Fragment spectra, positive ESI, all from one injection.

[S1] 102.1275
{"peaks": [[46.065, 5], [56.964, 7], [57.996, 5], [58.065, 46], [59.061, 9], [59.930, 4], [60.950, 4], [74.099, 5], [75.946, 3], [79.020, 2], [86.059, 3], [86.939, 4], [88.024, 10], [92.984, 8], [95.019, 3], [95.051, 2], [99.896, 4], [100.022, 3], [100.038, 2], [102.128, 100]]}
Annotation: Ion C6H16N+, likely [M+H]+ of C6H15N; structure open. Class: Organonitrogen compounds. This scan alone may not settle the call. RT = 554 s.
Candidates for C6H15N [M+H]+, with the chance of each: Triethylamine, CCN(CC)CC (46%); none of these (54%)
Peak formulas, by exact mass: 102.128: C6H16N+ precursor; 58.065: C3H8N+ (loss of C3H8); 46.065: C2H8N+ (loss of C4H8)

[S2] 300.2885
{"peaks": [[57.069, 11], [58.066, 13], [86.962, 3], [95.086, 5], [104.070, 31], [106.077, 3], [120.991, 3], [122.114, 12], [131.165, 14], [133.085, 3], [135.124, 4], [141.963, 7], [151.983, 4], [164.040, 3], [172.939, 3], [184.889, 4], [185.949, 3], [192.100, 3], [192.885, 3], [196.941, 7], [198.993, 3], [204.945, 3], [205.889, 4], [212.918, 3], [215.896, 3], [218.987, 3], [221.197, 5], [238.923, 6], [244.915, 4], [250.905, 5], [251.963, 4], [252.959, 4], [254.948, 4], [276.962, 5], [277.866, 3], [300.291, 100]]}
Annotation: Best ion formula, uncertain: C18H38NO2+. RT = 554 s

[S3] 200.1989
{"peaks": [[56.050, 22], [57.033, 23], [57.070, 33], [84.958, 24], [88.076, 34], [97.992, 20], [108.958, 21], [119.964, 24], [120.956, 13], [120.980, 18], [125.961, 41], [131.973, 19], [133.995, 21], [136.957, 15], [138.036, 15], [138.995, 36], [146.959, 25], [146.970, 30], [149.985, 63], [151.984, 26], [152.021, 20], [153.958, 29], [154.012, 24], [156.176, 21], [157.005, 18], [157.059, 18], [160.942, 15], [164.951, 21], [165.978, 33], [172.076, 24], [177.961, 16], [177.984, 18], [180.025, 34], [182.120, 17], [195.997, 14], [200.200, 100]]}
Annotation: Formula: undetermined. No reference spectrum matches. RT = 556 s

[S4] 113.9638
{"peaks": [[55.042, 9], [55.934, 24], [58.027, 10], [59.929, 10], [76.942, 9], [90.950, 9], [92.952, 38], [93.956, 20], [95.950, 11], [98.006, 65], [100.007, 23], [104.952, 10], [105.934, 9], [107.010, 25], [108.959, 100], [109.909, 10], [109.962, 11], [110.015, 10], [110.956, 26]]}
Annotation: Likely inorganic or metal-containing ion. RT = 557 s

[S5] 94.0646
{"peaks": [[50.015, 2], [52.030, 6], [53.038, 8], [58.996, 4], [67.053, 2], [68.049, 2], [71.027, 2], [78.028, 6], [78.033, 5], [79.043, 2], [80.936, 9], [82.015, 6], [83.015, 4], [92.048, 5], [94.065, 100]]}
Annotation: Best ion formula, uncertain: C6H8N+. RT = 563 s

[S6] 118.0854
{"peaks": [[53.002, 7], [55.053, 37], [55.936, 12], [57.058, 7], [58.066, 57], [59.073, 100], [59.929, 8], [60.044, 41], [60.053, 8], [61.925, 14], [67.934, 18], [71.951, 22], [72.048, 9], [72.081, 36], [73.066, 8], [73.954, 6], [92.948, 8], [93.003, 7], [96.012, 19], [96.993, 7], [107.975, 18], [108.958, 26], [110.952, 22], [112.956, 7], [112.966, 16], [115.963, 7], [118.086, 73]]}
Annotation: Best ion formula, uncertain: C5H12NO2+. RT = 575 s.
Peak formulas, by exact mass: 118.086: C5H12NO2+ precursor; 72.081: C4H10N+ (loss of CH2O2); 60.044: C2H6NO+ (loss of C3H6O); 58.066: C3H8N+ (loss of C2H4O2); 55.053: C4H7+ (loss of CH5NO2); 53.002: C3HO+ (loss of C2H11NO)

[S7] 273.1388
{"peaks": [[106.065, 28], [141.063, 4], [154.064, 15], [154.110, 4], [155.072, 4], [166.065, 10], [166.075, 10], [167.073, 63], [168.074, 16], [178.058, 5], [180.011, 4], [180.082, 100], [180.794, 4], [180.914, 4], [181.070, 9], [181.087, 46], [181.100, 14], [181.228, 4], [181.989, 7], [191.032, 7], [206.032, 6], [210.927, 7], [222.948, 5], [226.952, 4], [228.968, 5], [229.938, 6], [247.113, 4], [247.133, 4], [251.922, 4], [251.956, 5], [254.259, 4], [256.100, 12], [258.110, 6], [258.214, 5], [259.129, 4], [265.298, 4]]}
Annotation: Best ion formula, uncertain: C19H17N2+. This scan alone may not settle the call. RT = 587 s

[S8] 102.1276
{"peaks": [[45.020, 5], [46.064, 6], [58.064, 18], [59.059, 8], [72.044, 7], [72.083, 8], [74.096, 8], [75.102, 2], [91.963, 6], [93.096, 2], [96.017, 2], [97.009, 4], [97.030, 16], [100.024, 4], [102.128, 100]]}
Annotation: Ion C6H16N+, likely [M+H]+ of C6H15N; structure open. RT = 589 s

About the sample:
Mass spectrometer: UHPLC-ESI-MS qTof
Run type: blank
Study: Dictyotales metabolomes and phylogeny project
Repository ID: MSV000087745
